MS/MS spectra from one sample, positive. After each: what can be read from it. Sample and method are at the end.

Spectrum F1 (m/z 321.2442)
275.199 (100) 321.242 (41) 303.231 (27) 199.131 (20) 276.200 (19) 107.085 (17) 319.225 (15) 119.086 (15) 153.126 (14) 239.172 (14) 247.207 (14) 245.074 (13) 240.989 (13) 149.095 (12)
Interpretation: Best ion formula, uncertain: C20H33O3+. (p = 0.87). Eluted at 205 s.
Peaks: 107.085 C8H11+ | 119.086 C9H11+ | 149.095 C10H13O+ | 153.126 C10H17O+ | 199.131 C11H19O3+ | 247.207 C17H27O+ | 275.199 C18H27O2+ | 303.231 C20H31O2+ | 321.242 C20H33O3+ precursor

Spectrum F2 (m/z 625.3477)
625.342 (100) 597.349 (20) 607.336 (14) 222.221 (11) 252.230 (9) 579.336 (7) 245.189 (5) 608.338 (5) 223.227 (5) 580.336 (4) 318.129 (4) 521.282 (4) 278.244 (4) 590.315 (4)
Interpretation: Best ion formula, uncertain: C30H49N4O10+. (p = 0.61). Eluted at 218 s.
Peaks: 222.221 C15H28N+ | 245.189 C17H25O+ | 252.230 C16H30NO+ | 278.244 C13H32N3O3+ | 579.336 C29H47N4O8+ | 597.349 C29H49N4O9+ | 607.336 C30H47N4O9+ | 625.342 C30H49N4O10+ precursor

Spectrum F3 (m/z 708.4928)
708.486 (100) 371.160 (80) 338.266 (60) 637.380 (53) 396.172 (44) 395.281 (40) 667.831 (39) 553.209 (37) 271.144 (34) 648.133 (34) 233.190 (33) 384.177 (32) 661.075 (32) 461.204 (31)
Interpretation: Best ion formula, uncertain: C36H70NO12+. This ion alone may not settle the call. Some main peaks are unassigned, so the spectrum may be mixed. Eluted at 319 s.

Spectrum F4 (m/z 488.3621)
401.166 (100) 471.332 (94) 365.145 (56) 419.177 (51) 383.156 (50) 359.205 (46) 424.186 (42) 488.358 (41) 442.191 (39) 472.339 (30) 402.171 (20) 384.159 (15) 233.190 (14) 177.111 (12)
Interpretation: The ion is C26H50NO7+. This scan alone may not settle the call. Some main peaks are unassigned, so the spectrum may be mixed. Eluted at 325 s.

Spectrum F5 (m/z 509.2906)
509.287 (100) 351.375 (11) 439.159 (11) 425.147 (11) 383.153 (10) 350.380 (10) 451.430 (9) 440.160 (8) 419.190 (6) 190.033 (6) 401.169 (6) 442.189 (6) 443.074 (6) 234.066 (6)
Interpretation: Best ion formula, uncertain: C26H46KO7+. This ion alone may not settle the call. Eluted at 325 s.

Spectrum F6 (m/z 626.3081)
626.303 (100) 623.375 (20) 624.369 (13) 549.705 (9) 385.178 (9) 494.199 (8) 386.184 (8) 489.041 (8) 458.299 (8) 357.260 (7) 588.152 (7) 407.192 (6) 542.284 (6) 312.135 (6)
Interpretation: Best ion formula, uncertain: C36H41N4O6+. What was isolated is the M+1 isotope of that ion. Eluted at 372 s.

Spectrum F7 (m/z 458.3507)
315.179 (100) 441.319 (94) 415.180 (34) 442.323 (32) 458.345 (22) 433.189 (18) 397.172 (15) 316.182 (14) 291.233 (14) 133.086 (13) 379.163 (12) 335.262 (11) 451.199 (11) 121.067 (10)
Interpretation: Best ion formula, uncertain: C25H48NO6+. This scan alone may not settle the call. (p = 0.69). Eluted at 380 s.
Structure candidates for C25H44O6 [M+NH4]+, most likely first: CCCCCCC(C)(C)c1ccc(OCCOCCOCCOCCOCCO)cc1 (0.26) | CCCCCCCCCc1ccc(OCCOCCOCCOCCOCCO)cc1 (0.03) | none of these (0.71)
Peaks: 315.179 C16H27O6+ | 441.319 C25H45O6+ | 458.345 C25H48NO6+ precursor

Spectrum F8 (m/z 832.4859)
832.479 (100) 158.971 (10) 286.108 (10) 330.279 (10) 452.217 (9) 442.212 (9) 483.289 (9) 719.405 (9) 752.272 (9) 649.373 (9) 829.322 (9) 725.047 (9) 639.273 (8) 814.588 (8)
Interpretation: Best ion formula, uncertain: C44H67N5NaO9+. This scan alone may not settle the call. (p = 0.72). Eluted at 444 s.
Structure candidates for C44H67N5O9 [M+Na]+, most likely first: Pitipeptolide B, C=CCCCC1OC(=O)CNC(=O)C(C(C)CC)NC(=O)C2CCCN2C(=O)C(C(C)CC)OC(=O)C(Cc2ccccc2)N(C)C(=O)C(C(C)C)NC(=O)C1(C)C (0.24) | none of these (0.76)

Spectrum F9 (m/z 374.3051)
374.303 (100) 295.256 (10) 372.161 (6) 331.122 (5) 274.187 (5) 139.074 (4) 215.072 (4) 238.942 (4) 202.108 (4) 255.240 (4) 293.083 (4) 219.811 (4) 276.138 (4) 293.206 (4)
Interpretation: Best ion formula, uncertain: C24H40NO2+. This scan alone may not settle the call. Eluted at 445 s.

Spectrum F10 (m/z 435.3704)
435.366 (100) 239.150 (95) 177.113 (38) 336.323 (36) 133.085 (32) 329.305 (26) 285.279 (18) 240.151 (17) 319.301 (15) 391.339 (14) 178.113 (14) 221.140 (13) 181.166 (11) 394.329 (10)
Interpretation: Best ion formula, uncertain: C24H51O6+. (p = 0.58). Eluted at 478 s.
Structure candidates for C24H50O6 [M+H]+, most likely first: CCCCCCCCCCCCCCOCCOCCOCCOCCOCCO (0.38) | none of these (0.62)
Peaks: 239.150 C10H23O6+ | 285.279 C18H37O2+ | 319.301 C22H39O+ | 329.305 C20H41O3+ | 391.339 C22H47O5+ | 435.366 C24H51O6+ precursor

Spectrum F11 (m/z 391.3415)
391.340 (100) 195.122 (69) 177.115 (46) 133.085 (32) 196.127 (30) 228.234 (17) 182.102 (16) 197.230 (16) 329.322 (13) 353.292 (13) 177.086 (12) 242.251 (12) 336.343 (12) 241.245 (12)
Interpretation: Likely formula C22H46O5 ([M+H]+, ion C22H47O5+). Eluted at 480 s.

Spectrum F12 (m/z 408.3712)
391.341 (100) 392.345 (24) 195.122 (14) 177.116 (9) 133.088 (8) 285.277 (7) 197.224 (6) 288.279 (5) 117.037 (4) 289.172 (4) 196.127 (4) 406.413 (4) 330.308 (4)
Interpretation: [M+NH4]+ of C22H46O5; a weak lead is 2-[2-[2-(2-tetradecoxyethoxy)ethoxy]ethoxy]ethanol, CCCCCCCCCCCCCCOCCOCCOCCOCCO or something close to it. (p = 0.58). Eluted at 483 s.
Structure candidates for C22H46O5 [M+NH4]+, most likely first: 2-[2-[2-(2-tetradecoxyethoxy)ethoxy]ethoxy]ethanol, CCCCCCCCCCCCCCOCCOCCOCCOCCO (0.58) | none of these (0.42)
Peaks: 195.122 C8H19O5+ | 391.341 C22H47O5+

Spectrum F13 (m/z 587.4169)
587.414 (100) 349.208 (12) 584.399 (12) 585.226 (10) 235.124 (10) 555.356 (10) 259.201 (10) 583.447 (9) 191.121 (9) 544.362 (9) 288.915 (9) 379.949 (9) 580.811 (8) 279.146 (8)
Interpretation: Best ion formula, uncertain: C30H60NaO9+. This ion alone may not settle the call. Eluted at 509 s.

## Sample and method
Organism: Cyanobacteria
Instrument: maXis
Preparation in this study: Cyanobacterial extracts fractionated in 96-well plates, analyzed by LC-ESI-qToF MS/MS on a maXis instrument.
Method: LC-ESI-qToF MS/MS, maXis
Data set: Cyanobacteria
MassIVE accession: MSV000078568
